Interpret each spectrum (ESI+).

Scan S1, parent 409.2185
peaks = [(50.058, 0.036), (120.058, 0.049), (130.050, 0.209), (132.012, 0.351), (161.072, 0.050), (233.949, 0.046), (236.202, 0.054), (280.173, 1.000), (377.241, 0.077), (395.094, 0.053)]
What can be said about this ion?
Tentative composition C21H33N2O4S+. Confidence 0.57. It comes off at 3646 s.
Annotated peaks: m/z 130.050 C5H8NO3+; m/z 132.012 C4H6NO2S+; m/z 161.072 C9H9N2O+; m/z 236.202 C15H26NO+; m/z 280.173 C16H26NOS+

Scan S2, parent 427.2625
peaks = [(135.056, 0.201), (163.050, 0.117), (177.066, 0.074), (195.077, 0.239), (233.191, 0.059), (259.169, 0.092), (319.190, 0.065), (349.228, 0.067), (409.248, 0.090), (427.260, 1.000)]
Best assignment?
C25H35N2O4+; most likely C25H34N2O4 as [M+H]+. No structure assigned. Confidence 0.86. It comes off at 3646 s.
Annotated peaks: m/z 135.056 C7H7N2O+; m/z 163.050 C8H7N2O2+; m/z 177.066 C9H9N2O2+; m/z 195.077 C9H11N2O3+; m/z 233.191 C16H25O+; m/z 259.169 C17H23O2+; m/z 319.190 C19H27O4+; m/z 349.228 C23H29N2O+; m/z 409.248 C25H33N2O3+; m/z 427.260 precursor

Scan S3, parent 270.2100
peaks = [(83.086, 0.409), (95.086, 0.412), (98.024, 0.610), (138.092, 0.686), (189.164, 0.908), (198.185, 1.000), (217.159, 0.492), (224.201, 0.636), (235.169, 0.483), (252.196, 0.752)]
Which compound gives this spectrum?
Tentative composition C15H28NO3+. Confidence 0.80. It comes off at 3647 s.
Annotated peaks: m/z 83.086 C6H11+; m/z 95.086 C7H11+; m/z 189.164 C14H21+; m/z 198.185 C12H24NO+; m/z 217.159 C15H21O+; m/z 224.201 C14H26NO+; m/z 235.169 C15H23O2+; m/z 252.196 C15H26NO2+

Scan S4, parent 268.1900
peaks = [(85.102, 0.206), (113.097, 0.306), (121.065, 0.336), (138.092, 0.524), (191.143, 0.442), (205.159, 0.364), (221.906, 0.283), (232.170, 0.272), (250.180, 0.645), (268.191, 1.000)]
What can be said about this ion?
Tentative composition C15H26NO3+. Confidence 0.80. It comes off at 3647 s.
Annotated peaks: m/z 85.102 C6H13+; m/z 113.097 C7H13O+; m/z 121.065 C8H9O+; m/z 138.092 C8H12NO+; m/z 191.143 C13H19O+; m/z 205.159 C14H21O+; m/z 232.170 C15H22NO+; m/z 250.180 C15H24NO2+; m/z 268.191 precursor

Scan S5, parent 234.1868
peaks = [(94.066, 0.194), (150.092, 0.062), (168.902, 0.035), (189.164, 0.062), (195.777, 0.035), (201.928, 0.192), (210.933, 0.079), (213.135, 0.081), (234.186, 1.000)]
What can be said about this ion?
C15H24NO+; most likely C15H23NO as [M+H]+. No structure assigned. It comes off at 3647 s.

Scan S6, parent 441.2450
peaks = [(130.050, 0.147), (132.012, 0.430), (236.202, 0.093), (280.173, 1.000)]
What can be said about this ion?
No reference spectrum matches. Ranked ion formulas (unconfirmed): C22H37N2O5S+, score 0.27. Low-mass fragments fit 130.050 C5H8NO3+. It comes off at 3647 s.

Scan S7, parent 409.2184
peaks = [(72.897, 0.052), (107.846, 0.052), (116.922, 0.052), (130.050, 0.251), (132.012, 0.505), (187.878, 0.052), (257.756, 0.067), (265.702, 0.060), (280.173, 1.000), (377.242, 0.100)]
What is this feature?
Tentative composition C21H33N2O4S+. Confidence 0.57. It comes off at 3647 s.
Annotated peaks: m/z 130.050 C5H8NO3+; m/z 132.012 C4H6NO2S+; m/z 280.173 C16H26NOS+

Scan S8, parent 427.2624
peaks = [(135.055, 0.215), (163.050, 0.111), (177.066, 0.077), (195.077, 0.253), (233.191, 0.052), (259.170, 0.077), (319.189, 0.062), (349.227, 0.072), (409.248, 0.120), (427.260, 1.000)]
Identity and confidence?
C25H35N2O4+; most likely C25H34N2O4 as [M+H]+. No structure assigned. Confidence 0.86. It comes off at 3648 s.
Annotated peaks: m/z 135.055 C7H7N2O+; m/z 163.050 C8H7N2O2+; m/z 177.066 C9H9N2O2+; m/z 195.077 C9H11N2O3+; m/z 233.191 C16H25O+; m/z 259.170 C17H23O2+; m/z 349.227 C23H29N2O+; m/z 409.248 C25H33N2O3+; m/z 427.260 precursor

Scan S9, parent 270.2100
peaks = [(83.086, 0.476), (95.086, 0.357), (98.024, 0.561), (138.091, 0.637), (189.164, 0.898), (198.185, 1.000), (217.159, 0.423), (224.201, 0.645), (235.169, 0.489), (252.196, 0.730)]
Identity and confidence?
Tentative composition C15H28NO3+. Confidence 0.80. It comes off at 3648 s.
Annotated peaks: m/z 83.086 C6H11+; m/z 95.086 C7H11+; m/z 189.164 C14H21+; m/z 198.185 C12H24NO+; m/z 217.159 C15H21O+; m/z 224.201 C14H26NO+; m/z 235.169 C15H23O2+; m/z 252.196 C15H26NO2+

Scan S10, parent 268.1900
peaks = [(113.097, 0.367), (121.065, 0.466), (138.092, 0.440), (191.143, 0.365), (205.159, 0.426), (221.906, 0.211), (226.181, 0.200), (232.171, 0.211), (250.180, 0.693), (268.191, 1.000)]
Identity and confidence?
Tentative composition C15H26NO3+. Confidence 0.80. It comes off at 3648 s.
Annotated peaks: m/z 113.097 C7H13O+; m/z 121.065 C8H9O+; m/z 138.092 C8H12NO+; m/z 191.143 C13H19O+; m/z 205.159 C14H21O+; m/z 226.181 C13H24NO2+; m/z 232.171 C15H22NO+; m/z 250.180 C15H24NO2+; m/z 268.191 precursor

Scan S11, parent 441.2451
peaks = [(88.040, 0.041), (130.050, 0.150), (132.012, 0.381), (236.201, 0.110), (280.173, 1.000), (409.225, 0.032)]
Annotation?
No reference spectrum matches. Ranked ion formulas (unconfirmed): C22H37N2O5S+, score 0.14. Low-mass fragments fit 130.050 C5H8NO3+. It comes off at 3649 s.

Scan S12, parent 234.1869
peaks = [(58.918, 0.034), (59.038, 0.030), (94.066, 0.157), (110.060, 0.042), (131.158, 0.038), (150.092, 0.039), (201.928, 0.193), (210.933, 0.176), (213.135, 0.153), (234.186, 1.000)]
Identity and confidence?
C15H24NO+; most likely C15H23NO as [M+H]+. No structure assigned. It comes off at 3649 s.

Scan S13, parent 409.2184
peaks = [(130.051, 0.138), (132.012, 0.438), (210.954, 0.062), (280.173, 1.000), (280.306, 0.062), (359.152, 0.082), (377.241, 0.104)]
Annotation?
Tentative composition C21H33N2O4S+. Confidence 0.57. It comes off at 3649 s.
Annotated peaks: m/z 130.051 C5H8NO3+; m/z 132.012 C4H6NO2S+; m/z 280.173 C16H26NOS+

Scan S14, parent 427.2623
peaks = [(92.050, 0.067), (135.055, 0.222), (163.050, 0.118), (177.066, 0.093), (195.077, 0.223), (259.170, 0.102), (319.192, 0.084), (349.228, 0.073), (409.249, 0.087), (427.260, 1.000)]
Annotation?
C25H35N2O4+; most likely C25H34N2O4 as [M+H]+. No structure assigned. Confidence 0.86. It comes off at 3649 s.
Annotated peaks: m/z 92.050 C6H6N+; m/z 135.055 C7H7N2O+; m/z 163.050 C8H7N2O2+; m/z 177.066 C9H9N2O2+; m/z 195.077 C9H11N2O3+; m/z 259.170 C17H23O2+; m/z 319.192 C19H27O4+; m/z 349.228 C23H29N2O+; m/z 409.249 C25H33N2O3+; m/z 427.260 precursor

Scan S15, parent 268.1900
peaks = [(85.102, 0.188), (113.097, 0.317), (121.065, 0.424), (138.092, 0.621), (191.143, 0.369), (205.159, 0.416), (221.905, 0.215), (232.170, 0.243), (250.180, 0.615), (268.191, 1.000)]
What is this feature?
Tentative composition C15H26NO3+. Confidence 0.80. It comes off at 3650 s.
Annotated peaks: m/z 85.102 C6H13+; m/z 113.097 C7H13O+; m/z 121.065 C8H9O+; m/z 138.092 C8H12NO+; m/z 191.143 C13H19O+; m/z 205.159 C14H21O+; m/z 232.170 C15H22NO+; m/z 250.180 C15H24NO2+; m/z 268.191 precursor

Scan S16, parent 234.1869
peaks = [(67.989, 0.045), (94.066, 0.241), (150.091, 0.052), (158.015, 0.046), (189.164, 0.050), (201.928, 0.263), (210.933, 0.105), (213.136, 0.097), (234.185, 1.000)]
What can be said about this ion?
C15H24NO+; most likely C15H23NO as [M+H]+. No structure assigned. It comes off at 3650 s.

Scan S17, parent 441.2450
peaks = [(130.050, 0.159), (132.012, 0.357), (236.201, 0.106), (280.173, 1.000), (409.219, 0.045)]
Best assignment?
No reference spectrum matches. Ranked ion formulas (unconfirmed): C22H37N2O5S+, score 0.26. Low-mass fragments fit 130.050 C5H8NO3+. It comes off at 3650 s.

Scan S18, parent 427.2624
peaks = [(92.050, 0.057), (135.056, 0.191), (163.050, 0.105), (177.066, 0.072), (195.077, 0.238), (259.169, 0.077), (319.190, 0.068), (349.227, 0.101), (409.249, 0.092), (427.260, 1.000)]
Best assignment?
C25H35N2O4+; most likely C25H34N2O4 as [M+H]+. No structure assigned. Confidence 0.86. It comes off at 3651 s.
Annotated peaks: m/z 92.050 C6H6N+; m/z 135.056 C7H7N2O+; m/z 163.050 C8H7N2O2+; m/z 177.066 C9H9N2O2+; m/z 195.077 C9H11N2O3+; m/z 259.169 C17H23O2+; m/z 319.190 C19H27O4+; m/z 349.227 C23H29N2O+; m/z 409.249 C25H33N2O3+; m/z 427.260 precursor

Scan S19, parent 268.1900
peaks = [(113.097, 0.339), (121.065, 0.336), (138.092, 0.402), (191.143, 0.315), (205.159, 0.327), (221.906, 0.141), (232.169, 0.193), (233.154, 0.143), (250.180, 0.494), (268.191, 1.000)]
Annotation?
Tentative composition C15H26NO3+. Confidence 0.80. It comes off at 3651 s.
Annotated peaks: m/z 113.097 C7H13O+; m/z 121.065 C8H9O+; m/z 138.092 C8H12NO+; m/z 191.143 C13H19O+; m/z 205.159 C14H21O+; m/z 233.154 C15H21O2+; m/z 250.180 C15H24NO2+; m/z 268.191 precursor

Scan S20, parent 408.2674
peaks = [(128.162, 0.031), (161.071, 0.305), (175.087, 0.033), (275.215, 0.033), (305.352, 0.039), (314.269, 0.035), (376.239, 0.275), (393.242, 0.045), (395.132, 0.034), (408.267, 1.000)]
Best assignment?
Tentative composition C25H34N3O2+. This scan alone may not settle the call. Confidence 0.78. It comes off at 3652 s.
Annotated peaks: m/z 161.071 C9H9N2O+; m/z 175.087 C10H11N2O+; m/z 376.239 C24H30N3O+; m/z 393.242 C24H31N3O2+•; m/z 408.267 precursor

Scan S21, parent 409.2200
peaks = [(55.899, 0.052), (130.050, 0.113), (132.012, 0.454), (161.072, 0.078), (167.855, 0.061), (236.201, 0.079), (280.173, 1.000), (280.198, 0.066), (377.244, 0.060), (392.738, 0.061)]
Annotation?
Tentative composition C21H33N2O4S+. Confidence 0.57. It comes off at 3652 s.
Annotated peaks: m/z 130.050 C5H8NO3+; m/z 132.012 C4H6NO2S+; m/z 161.072 C9H9N2O+; m/z 236.201 C15H26NO+; m/z 280.173 C16H26NOS+; m/z 377.244 C21H33N2O4+

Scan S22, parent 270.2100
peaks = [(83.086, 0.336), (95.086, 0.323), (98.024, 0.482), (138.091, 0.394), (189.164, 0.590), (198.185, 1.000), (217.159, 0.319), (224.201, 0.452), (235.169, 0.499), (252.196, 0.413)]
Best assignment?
Tentative composition C15H28NO3+. Confidence 0.80. It comes off at 3653 s.
Annotated peaks: m/z 83.086 C6H11+; m/z 95.086 C7H11+; m/z 189.164 C14H21+; m/z 198.185 C12H24NO+; m/z 217.159 C15H21O+; m/z 224.201 C14H26NO+; m/z 235.169 C15H23O2+; m/z 252.196 C15H26NO2+

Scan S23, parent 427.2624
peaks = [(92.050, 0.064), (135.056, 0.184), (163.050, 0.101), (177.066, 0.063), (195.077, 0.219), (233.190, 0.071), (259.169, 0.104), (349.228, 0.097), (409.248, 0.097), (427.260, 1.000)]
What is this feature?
C25H35N2O4+; most likely C25H34N2O4 as [M+H]+. No structure assigned. Confidence 0.86. It comes off at 3653 s.
Annotated peaks: m/z 92.050 C6H6N+; m/z 135.056 C7H7N2O+; m/z 163.050 C8H7N2O2+; m/z 177.066 C9H9N2O2+; m/z 195.077 C9H11N2O3+; m/z 233.190 C16H25O+; m/z 259.169 C17H23O2+; m/z 349.228 C23H29N2O+; m/z 409.248 C25H33N2O3+; m/z 427.260 precursor

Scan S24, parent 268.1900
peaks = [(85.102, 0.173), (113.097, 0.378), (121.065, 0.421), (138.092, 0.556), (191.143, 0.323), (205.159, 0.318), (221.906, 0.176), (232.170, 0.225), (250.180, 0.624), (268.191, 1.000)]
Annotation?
Tentative composition C15H26NO3+. Confidence 0.80. It comes off at 3653 s.
Annotated peaks: m/z 85.102 C6H13+; m/z 113.097 C7H13O+; m/z 121.065 C8H9O+; m/z 138.092 C8H12NO+; m/z 191.143 C13H19O+; m/z 205.159 C14H21O+; m/z 232.170 C15H22NO+; m/z 250.180 C15H24NO2+; m/z 268.191 precursor

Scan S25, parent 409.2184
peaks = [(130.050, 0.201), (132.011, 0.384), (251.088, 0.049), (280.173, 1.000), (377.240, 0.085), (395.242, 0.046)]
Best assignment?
Tentative composition C21H33N2O4S+. Confidence 0.57. It comes off at 3653 s.
Annotated peaks: m/z 130.050 C5H8NO3+; m/z 132.011 C4H6NO2S+; m/z 280.173 C16H26NOS+

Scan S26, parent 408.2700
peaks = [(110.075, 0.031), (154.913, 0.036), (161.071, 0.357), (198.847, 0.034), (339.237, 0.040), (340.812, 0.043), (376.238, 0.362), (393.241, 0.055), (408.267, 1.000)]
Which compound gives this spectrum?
C25H34N3O2+; most likely C25H33N3O2 as [M+H]+. No structure assigned. Confidence 0.74. It comes off at 3653 s.
Ranked candidates for C25H33N3O2 [M+H]+: Premarineosin A, COC1=CC(c2ccc[nH]2)=NC12OC(C)CC1CCCCCCCc3ccc([nH]3)C12, p=0.20; COC1=CC(c2ccc[nH]2)=NC1=Cc1ccc(CCCCCCCCCC(C)=O)[nH]1, p=0.06; CCCCC1CCCCC(O)Cc2cc1c(C=C1N=C(c3ccc[nH]3)C=C1OC)[nH]2 (in silico), p=0.03; none of these, p=0.71
Annotated peaks: m/z 161.071 C9H9N2O+; m/z 376.238 C24H30N3O+; m/z 393.241 C24H31N3O2+•; m/z 408.267 precursor

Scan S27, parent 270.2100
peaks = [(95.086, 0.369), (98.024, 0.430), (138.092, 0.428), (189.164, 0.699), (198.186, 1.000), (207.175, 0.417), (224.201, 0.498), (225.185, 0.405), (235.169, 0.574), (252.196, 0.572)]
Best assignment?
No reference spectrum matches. No formula scored well. It comes off at 3654 s.

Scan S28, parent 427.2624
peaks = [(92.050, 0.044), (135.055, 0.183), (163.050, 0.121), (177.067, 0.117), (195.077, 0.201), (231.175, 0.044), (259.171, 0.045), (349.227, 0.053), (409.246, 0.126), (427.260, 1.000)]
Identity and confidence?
C25H35N2O4+; most likely C25H34N2O4 as [M+H]+. No structure assigned. Confidence 0.86. It comes off at 3654 s.
Annotated peaks: m/z 92.050 C6H6N+; m/z 135.055 C7H7N2O+; m/z 163.050 C8H7N2O2+; m/z 177.067 C9H9N2O2+; m/z 195.077 C9H11N2O3+; m/z 231.175 C16H23O+; m/z 259.171 C17H23O2+; m/z 349.227 C23H29N2O+; m/z 427.260 precursor

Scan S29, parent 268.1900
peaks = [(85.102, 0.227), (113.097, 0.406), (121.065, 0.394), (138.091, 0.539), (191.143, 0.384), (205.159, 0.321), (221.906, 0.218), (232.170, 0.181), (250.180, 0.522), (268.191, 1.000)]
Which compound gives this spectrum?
Tentative composition C15H26NO3+. Confidence 0.80. It comes off at 3654 s.
Annotated peaks: m/z 85.102 C6H13+; m/z 113.097 C7H13O+; m/z 121.065 C8H9O+; m/z 138.091 C8H12NO+; m/z 191.143 C13H19O+; m/z 205.159 C14H21O+; m/z 232.170 C15H22NO+; m/z 250.180 C15H24NO2+; m/z 268.191 precursor

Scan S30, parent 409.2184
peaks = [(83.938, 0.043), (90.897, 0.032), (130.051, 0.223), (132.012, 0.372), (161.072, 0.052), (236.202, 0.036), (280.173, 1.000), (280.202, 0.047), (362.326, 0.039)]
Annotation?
Tentative composition C21H33N2O4S+. Confidence 0.57. It comes off at 3654 s.
Annotated peaks: m/z 130.051 C5H8NO3+; m/z 132.012 C4H6NO2S+; m/z 161.072 C9H9N2O+; m/z 280.173 C16H26NOS+

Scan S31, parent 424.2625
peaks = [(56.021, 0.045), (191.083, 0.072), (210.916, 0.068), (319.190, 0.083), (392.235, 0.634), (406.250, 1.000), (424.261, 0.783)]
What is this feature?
Tentative composition C25H34N3O3+. This scan alone may not settle the call. Confidence 0.72. It comes off at 3655 s.
Annotated peaks: m/z 392.235 C24H30N3O2+; m/z 406.250 C25H32N3O2+; m/z 424.261 precursor

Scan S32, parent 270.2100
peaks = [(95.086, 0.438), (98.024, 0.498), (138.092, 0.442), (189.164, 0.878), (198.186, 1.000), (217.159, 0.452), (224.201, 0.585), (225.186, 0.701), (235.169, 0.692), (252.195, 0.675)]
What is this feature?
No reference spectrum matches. No formula scored well. It comes off at 3655 s.

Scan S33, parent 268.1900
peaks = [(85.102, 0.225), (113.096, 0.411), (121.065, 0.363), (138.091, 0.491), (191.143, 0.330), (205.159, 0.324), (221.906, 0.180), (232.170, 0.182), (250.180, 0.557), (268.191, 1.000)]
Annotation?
Tentative composition C15H26NO3+. Confidence 0.80. It comes off at 3656 s.
Annotated peaks: m/z 85.102 C6H13+; m/z 113.096 C7H13O+; m/z 121.065 C8H9O+; m/z 138.091 C8H12NO+; m/z 191.143 C13H19O+; m/z 205.159 C14H21O+; m/z 232.170 C15H22NO+; m/z 250.180 C15H24NO2+; m/z 268.191 precursor

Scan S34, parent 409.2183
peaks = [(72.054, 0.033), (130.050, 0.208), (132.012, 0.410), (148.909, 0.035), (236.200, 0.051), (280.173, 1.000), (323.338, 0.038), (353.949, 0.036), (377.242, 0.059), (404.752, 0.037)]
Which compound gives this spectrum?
Tentative composition C21H33N2O4S+. Confidence 0.57. It comes off at 3656 s.
Annotated peaks: m/z 130.050 C5H8NO3+; m/z 132.012 C4H6NO2S+; m/z 280.173 C16H26NOS+; m/z 377.242 C21H33N2O4+

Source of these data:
Source: Streptomyces coelicolor
MS platform: Diones UltiMate 3000
Study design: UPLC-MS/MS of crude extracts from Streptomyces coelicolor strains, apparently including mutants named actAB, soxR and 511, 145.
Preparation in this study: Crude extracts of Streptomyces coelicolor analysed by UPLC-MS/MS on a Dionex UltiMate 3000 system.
Study: Streptomyces data August 2019
MassIVE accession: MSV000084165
